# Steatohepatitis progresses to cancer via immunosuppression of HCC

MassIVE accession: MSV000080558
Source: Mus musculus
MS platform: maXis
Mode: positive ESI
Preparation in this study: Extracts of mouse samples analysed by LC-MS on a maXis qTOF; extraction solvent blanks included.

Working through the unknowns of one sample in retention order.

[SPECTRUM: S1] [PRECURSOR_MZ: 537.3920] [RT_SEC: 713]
173.0940  14.3 C10H14NaO+; 174.0990  2.0; 191.1042  5.1 C10H16NaO2+; 243.1371  2.2
258.1590  16.6 C15H23NaO2+•; 259.1635  2.9; 302.2225  9.0; 303.2295  2.0 C18H32NaO2+
463.3846  1.4; 495.2944  1.0; 521.3855  1.7; 534.4741  2.1
535.4625  1.2; 537.3922  100.0 precursor
Call: Tentative composition C33H54NaO4+. Another ion of the same compound would help confirm this.

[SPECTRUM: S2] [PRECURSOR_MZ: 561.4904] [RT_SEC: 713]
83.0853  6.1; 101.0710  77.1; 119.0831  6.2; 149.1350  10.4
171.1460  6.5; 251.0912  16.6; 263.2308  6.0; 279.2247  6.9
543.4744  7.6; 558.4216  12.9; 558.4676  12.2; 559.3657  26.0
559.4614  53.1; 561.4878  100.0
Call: Tentative composition C36H65O4+. A better scan would help confirm this. Much of the strong signal is not assigned to this ion.

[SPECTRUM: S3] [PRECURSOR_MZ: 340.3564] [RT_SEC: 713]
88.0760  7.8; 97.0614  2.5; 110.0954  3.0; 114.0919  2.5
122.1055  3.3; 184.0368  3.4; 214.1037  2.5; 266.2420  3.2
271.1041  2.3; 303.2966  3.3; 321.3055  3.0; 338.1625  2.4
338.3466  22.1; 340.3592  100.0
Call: Composition C22H46NO+; not identified further. A better scan would help confirm this.

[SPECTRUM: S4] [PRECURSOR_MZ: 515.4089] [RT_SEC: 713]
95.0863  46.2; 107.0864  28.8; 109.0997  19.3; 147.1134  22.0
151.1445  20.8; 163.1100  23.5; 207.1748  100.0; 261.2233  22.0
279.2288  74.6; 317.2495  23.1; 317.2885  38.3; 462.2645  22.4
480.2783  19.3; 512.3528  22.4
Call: Tentative composition C33H55O4+. Much of the strong signal is not assigned to this ion.

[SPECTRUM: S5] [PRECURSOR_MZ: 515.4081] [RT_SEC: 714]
95.0848  14.2 C7H11+; 137.1307  14.1; 142.9369  12.0; 144.9369  16.3
207.1742  52.3 C14H23O+; 209.1539  12.5 C13H21O2+; 279.2330  100.0 C18H31O2+; 317.2800  22.3
389.3027  20.1 C25H41O3+; 459.3475  13.5 C29H47O4+ (C4H8 lost); 497.3949  26.6; 497.4263  13.4
513.3999  12.0; 515.4061  44.9
Call: Tentative composition C33H55O4+.

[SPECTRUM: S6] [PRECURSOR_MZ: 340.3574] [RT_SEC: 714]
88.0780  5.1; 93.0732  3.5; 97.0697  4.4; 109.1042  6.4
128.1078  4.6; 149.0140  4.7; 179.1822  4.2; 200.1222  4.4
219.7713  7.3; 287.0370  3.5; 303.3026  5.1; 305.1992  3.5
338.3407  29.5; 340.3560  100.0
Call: Tentative composition C22H46NO+.

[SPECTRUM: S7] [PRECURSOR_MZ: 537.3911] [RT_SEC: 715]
173.0938  8.1 C10H14NaO+; 174.0962  1.2; 191.1053  2.7 C10H16NaO2+; 243.1347  1.6 C14H20NaO2+
257.1541  1.1 C17H21O2+; 258.1593  16.3 C15H23NaO2+•; 259.1649  2.4; 302.2223  7.8
303.2292  1.9 C18H32NaO2+; 463.3810  1.5 C29H51O4+ (C4H3Na lost); 534.4380  1.4; 535.3771  3.0
535.4611  1.8; 537.3898  100.0 precursor
Call: Tentative composition C33H54NaO4+. Another ion of the same compound would help confirm this.

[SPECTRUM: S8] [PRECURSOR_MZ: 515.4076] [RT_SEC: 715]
81.0683  14.7; 123.1163  17.7 C9H15+; 127.0754  23.8 C7H11O2+; 142.9393  12.0
144.9352  9.0; 149.0977  10.3; 161.1326  10.5 C12H17+; 207.1797  17.5
219.1756  11.2 C15H23O+; 279.2325  100.0 C18H31O2+; 280.2368  24.2; 331.2647  9.3 C22H35O2+
513.3770  11.2; 515.4116  32.0 precursor
Call: Tentative composition C33H55O4+. A better scan would help confirm this.

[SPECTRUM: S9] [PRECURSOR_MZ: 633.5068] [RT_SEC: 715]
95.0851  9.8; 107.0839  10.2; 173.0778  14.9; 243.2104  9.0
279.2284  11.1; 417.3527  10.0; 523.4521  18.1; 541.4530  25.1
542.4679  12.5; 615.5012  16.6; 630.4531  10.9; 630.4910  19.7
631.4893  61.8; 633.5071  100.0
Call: Tentative composition C39H69O6+.

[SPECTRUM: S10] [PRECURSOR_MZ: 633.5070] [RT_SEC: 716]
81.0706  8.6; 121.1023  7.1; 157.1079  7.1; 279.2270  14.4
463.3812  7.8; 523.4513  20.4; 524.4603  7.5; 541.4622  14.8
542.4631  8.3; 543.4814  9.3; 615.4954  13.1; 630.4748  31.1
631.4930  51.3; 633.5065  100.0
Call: Tentative composition C34H69N2O8+. A better scan would help confirm this.

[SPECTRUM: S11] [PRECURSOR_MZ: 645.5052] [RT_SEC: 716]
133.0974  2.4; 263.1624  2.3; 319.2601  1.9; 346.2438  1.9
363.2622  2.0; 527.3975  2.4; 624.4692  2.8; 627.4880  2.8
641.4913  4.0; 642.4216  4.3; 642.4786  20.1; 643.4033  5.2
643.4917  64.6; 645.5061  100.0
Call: Tentative composition C40H69O6+. A better scan would help confirm this.

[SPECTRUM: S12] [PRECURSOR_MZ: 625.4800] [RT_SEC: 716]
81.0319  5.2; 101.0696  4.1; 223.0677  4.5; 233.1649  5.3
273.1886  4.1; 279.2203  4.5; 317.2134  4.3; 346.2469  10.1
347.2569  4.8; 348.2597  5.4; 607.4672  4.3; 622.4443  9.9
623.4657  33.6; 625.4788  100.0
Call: Tentative composition C40H65O5+. A better scan would help confirm this.

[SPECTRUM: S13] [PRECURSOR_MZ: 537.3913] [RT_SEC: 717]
173.0947  13.4 C10H14NaO+; 174.0989  1.3; 191.1066  2.1 C12H15O2+; 195.0978  1.5
258.1602  13.3; 259.1657  3.2; 302.2204  6.0; 303.2214  2.5
499.4478  1.4; 509.4020  2.4; 520.4691  1.3; 534.4561  1.5
535.3748  2.7; 537.3905  100.0 precursor
Call: Tentative composition C33H54NaO4+. Another ion of the same compound would help confirm this.

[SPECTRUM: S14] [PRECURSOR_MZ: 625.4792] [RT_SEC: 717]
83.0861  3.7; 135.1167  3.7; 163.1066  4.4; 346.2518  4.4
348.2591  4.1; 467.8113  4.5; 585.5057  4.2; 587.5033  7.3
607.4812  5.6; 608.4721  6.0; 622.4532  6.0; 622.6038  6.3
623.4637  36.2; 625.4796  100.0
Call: Tentative composition C40H65O5+. A better scan would help confirm this.

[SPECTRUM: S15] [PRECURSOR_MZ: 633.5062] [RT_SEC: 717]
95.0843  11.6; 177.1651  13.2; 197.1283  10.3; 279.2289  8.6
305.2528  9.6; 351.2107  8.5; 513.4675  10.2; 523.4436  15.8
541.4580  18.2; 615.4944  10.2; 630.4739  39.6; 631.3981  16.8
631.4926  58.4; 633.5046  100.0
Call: Tentative composition C34H69N2O8+. A better scan would help confirm this.
